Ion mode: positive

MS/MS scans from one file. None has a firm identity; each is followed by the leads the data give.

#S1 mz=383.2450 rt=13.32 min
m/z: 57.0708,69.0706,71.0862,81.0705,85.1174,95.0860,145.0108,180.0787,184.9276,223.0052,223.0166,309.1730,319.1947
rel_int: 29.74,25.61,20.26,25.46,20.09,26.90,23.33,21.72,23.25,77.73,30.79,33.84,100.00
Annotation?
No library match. No confident formula. By mass alone: 95.0860 C7H11+, 81.0705 C6H9+, 71.0862 C5H11+, 69.0706 C5H9+.

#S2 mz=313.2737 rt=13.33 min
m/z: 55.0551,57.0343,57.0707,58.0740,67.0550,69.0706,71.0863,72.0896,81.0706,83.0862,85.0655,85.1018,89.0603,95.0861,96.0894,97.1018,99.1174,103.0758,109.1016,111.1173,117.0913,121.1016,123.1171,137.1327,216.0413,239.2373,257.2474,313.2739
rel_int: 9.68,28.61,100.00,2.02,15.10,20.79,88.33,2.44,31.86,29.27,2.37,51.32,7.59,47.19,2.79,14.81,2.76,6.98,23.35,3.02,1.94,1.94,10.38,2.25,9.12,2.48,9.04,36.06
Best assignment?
Likely the lipid MG 16:0 (C19H38O4, [M+H-H2O]+). Estimated probability 0.84.
Annotated peaks: 55.0551 C4H7+; 57.0343 C3H5O+; 57.0707 C4H9+; 67.0550 C5H7+; 69.0706 C5H9+; 71.0863 C5H11+; 81.0706 C6H9+; 83.0862 C6H11+; 85.1018 C6H13+; 95.0861 C7H11+; 97.1018 C7H13+; 103.0758 C5H11O2+; 109.1016 C8H13+; 313.2739 C19H37O3+ (precursor)

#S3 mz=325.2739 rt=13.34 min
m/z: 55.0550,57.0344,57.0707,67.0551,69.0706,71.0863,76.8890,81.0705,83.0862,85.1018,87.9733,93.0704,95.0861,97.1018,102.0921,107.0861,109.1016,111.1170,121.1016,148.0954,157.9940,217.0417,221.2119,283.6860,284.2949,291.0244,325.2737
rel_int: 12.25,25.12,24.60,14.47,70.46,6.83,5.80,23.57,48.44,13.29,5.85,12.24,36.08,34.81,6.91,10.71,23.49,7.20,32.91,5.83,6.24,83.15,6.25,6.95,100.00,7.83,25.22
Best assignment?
The ion is C20H37O3+. Estimated probability 0.93.
Annotated peaks: 55.0550 C4H7+; 57.0344 C3H5O+; 57.0707 C4H9+; 67.0551 C5H7+; 69.0706 C5H9+; 71.0863 C5H11+; 81.0705 C6H9+; 83.0862 C6H11+; 85.1018 C6H13+; 93.0704 C7H9+; 95.0861 C7H11+; 97.1018 C7H13+; 107.0861 C8H11+; 109.1016 C8H13+; 111.1170 C8H15+; 325.2737 C20H37O3+ (precursor)

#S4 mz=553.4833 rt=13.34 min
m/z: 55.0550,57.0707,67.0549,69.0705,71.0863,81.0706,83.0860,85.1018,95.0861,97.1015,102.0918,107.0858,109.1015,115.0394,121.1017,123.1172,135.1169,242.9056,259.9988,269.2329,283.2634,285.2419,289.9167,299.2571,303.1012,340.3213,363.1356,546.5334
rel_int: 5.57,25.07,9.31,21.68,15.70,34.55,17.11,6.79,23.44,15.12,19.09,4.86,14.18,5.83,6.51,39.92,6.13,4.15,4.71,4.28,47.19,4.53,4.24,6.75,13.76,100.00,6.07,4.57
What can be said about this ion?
Best ion formula, uncertain: C34H65O5+. Another ion of the same compound would help confirm this. Estimated probability 0.89.
Annotated peaks: 55.0550 C4H7+; 57.0707 C4H9+; 67.0549 C5H7+; 69.0705 C5H9+; 71.0863 C5H11+; 81.0706 C6H9+; 83.0860 C6H11+; 85.1018 C6H13+; 95.0861 C7H11+; 97.1015 C7H13+; 107.0858 C8H11+; 109.1015 C8H13+; 115.0394 C5H7O3+

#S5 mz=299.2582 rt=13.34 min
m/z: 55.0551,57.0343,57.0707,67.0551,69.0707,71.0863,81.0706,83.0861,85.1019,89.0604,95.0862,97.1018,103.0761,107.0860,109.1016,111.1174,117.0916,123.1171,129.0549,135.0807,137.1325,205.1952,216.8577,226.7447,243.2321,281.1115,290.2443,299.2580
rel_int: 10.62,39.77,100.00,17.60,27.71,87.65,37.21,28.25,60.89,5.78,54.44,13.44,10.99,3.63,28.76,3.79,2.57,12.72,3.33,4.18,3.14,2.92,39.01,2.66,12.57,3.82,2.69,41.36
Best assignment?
Tentatively the lipid MG 15:0 (C18H36O4, [M+H-H2O]+). Estimated probability 0.52.
Annotated peaks: 55.0551 C4H7+; 57.0343 C3H5O+; 57.0707 C4H9+; 67.0551 C5H7+; 69.0707 C5H9+; 71.0863 C5H11+; 81.0706 C6H9+; 83.0861 C6H11+; 85.1019 C6H13+; 95.0862 C7H11+; 97.1018 C7H13+; 103.0761 C5H11O2+; 109.1016 C8H13+; 135.0807 C9H11O+; 299.2580 C18H35O3+ (precursor)

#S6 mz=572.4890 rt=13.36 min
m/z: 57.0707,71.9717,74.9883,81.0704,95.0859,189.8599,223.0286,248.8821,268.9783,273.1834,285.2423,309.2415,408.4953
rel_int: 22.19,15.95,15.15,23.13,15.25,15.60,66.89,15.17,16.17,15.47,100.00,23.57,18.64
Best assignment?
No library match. No confident formula. By mass alone: 95.0859 C7H11+, 81.0704 C6H9+.

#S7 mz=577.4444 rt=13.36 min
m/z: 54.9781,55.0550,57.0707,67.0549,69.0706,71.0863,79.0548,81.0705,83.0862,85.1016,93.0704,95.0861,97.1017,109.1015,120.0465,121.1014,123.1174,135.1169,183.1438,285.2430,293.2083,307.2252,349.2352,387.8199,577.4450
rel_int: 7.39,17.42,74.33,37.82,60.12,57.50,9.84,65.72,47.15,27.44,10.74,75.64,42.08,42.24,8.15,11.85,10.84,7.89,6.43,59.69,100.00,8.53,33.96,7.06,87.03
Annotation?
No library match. No confident formula. By mass alone: 109.1015 C8H13+, 97.1017 C7H13+, 95.0861 C7H11+, 93.0704 C7H9+, 85.1016 C6H13+, 83.0862 C6H11+, 81.0705 C6H9+, 79.0548 C6H7+, 71.0863 C5H11+, 69.0706 C5H9+, 67.0549 C5H7+, 55.0550 C4H7+.

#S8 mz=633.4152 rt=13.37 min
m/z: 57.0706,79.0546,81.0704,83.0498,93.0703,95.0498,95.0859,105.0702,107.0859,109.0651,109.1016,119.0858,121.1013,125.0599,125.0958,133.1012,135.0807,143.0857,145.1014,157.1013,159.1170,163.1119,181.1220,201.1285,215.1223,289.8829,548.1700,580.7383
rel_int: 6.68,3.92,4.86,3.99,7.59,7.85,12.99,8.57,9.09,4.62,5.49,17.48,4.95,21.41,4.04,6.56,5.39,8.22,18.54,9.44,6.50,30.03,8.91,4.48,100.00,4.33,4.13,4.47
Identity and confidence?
Best ion formula, uncertain: C40H57O6+. Estimated probability 0.81.
Annotated peaks: 57.0706 C4H9+; 81.0704 C6H9+; 93.0703 C7H9+; 95.0498 C6H7O+; 95.0859 C7H11+; 105.0702 C8H9+; 107.0859 C8H11+; 109.0651 C7H9O+; 109.1016 C8H13+; 119.0858 C9H11+; 125.0599 C7H9O2+; 133.1012 C10H13+; 135.0807 C9H11O+; 143.0857 C11H11+; 145.1014 C11H13+; 157.1013 C12H13+; 159.1170 C12H15+; 163.1119 C11H15O+; 201.1285 C14H17O+

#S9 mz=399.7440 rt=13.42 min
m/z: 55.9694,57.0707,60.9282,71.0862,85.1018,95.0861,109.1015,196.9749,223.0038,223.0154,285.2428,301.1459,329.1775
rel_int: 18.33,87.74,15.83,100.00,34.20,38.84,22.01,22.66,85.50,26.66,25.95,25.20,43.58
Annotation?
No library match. No confident formula. By mass alone: 109.1015 C8H13+, 95.0861 C7H11+, 85.1018 C6H13+, 71.0862 C5H11+, 57.0707 C4H9+.

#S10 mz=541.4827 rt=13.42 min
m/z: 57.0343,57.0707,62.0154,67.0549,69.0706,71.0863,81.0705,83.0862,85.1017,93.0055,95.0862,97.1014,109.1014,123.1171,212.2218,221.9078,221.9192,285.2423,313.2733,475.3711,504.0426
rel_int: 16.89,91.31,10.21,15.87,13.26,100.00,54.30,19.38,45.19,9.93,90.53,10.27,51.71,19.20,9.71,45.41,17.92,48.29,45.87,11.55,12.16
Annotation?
C33H65O5+; most likely C33H64O5 as [M+H]+. No structure assigned. Likely class: Glycerolipids. Estimated probability 0.80.
Annotated peaks: 57.0343 C3H5O+; 57.0707 C4H9+; 67.0549 C5H7+; 69.0706 C5H9+; 71.0863 C5H11+; 81.0705 C6H9+; 83.0862 C6H11+; 85.1017 C6H13+; 95.0862 C7H11+; 97.1014 C7H13+; 109.1014 C8H13+

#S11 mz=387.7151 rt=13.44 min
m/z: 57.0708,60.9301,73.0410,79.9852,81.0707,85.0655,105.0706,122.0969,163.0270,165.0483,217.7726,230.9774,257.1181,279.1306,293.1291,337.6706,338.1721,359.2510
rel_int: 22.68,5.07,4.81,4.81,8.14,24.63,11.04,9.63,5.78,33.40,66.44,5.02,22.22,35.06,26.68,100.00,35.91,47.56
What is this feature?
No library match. No confident formula. By mass alone: 122.0969 C8H12N+, 105.0706 C8H9+, 85.0655 C5H9O+, 81.0707 C6H9+.

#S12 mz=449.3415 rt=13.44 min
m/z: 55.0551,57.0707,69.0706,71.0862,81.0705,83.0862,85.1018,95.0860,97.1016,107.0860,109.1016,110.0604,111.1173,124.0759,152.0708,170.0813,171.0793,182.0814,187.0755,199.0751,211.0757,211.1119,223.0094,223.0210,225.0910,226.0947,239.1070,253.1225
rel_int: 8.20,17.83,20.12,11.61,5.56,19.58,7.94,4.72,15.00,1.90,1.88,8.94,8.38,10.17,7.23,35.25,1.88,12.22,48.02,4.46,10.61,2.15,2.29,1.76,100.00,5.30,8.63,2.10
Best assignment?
The ion is C31H45O2+. Another ion of the same compound would help confirm this.

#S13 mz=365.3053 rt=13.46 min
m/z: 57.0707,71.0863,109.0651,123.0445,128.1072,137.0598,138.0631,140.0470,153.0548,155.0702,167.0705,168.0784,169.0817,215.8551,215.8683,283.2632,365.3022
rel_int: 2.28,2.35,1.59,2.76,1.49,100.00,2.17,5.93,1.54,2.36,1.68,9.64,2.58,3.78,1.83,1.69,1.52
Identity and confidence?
Best ion formula, uncertain: C23H41O3+. Estimated probability 0.61.
Structure candidates for C23H40O3 [M+H]+, most likely first: 0.10 4-(3-hydroxyhexadecyl)-2-methoxyphenol, CCCCCCCCCCCCCC(O)CCc1ccc(O)c(OC)c1; 0.04 CCCCCCCCCCCC(O)CCCCc1ccc(O)c(OC)c1 (in silico); 0.86 something else
Annotated peaks: 137.0598 C8H9O2+

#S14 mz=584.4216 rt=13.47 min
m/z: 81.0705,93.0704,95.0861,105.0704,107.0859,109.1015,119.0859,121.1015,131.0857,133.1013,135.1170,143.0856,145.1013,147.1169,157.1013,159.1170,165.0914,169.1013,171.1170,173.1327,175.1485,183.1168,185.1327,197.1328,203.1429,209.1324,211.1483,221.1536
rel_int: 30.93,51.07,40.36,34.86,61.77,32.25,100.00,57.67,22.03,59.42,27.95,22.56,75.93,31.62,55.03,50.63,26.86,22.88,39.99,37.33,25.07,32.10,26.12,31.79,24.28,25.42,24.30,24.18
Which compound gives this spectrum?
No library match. No confident formula. By mass alone: 119.0859 C9H11+, 109.1015 C8H13+, 107.0859 C8H11+, 105.0704 C8H9+, 95.0861 C7H11+, 93.0704 C7H9+, 81.0705 C6H9+.

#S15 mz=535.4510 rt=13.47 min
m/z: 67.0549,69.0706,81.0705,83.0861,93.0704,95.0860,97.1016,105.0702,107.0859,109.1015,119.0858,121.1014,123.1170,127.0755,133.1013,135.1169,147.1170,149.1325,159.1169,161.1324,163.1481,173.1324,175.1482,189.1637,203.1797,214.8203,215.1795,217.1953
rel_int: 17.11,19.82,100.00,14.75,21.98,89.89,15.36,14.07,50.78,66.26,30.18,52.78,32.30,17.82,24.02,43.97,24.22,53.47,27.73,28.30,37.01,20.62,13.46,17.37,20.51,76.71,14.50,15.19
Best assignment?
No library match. No confident formula. By mass alone: 119.0858 C9H11+, 109.1015 C8H13+, 107.0859 C8H11+, 105.0702 C8H9+, 97.1016 C7H13+, 95.0860 C7H11+, 93.0704 C7H9+, 83.0861 C6H11+, 81.0705 C6H9+, 69.0706 C5H9+, 67.0549 C5H7+.

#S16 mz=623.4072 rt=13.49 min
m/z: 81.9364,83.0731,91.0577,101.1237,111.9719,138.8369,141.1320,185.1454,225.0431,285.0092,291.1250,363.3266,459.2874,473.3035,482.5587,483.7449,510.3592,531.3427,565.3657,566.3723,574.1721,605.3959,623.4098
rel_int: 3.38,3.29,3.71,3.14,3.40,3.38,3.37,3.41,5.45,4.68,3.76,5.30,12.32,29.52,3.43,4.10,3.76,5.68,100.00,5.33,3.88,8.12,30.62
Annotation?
Best ion formula, uncertain: C40H56NaO4+.

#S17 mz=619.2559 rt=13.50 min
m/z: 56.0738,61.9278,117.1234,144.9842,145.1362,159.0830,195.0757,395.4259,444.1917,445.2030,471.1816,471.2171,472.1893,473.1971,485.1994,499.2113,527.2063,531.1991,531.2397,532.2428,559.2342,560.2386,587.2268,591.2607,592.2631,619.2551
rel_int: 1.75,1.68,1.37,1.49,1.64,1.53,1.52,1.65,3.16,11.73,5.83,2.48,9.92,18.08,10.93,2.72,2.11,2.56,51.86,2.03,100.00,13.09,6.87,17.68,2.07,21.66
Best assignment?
C36H35N4O6+; most likely C36H34N4O6 as [M+H]+. No structure assigned.

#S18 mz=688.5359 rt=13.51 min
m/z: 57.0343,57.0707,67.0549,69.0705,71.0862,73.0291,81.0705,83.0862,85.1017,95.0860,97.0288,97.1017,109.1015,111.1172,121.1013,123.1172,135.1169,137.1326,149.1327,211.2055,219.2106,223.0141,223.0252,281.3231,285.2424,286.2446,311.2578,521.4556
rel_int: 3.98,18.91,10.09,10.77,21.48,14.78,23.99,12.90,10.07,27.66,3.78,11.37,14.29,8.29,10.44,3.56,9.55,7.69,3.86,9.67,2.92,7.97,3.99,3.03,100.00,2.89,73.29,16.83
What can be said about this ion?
The ion is C38H74NO9+.

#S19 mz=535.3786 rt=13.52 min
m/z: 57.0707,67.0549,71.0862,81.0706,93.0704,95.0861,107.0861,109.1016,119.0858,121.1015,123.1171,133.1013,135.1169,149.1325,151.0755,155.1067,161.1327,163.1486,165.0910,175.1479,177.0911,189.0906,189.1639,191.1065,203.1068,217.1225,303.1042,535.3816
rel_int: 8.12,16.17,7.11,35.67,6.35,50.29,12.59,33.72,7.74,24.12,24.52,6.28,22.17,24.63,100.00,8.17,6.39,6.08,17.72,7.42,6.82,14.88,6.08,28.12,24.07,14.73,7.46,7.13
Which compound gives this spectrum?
Best ion formula, uncertain: C35H51O4+. Estimated probability 0.76.
Annotated peaks: 57.0707 C4H9+; 67.0549 C5H7+; 71.0862 C5H11+; 81.0706 C6H9+; 93.0704 C7H9+; 95.0861 C7H11+; 107.0861 C8H11+; 109.1016 C8H13+; 119.0858 C9H11+; 133.1013 C10H13+; 149.1325 C11H17+; 151.0755 C9H11O2+; 155.1067 C9H15O2+; 161.1327 C12H17+; 163.1486 C12H19+; 165.0910 C10H13O2+; 177.0911 C11H13O2+; 189.1639 C14H21+; 535.3816 C35H51O4+ (precursor)
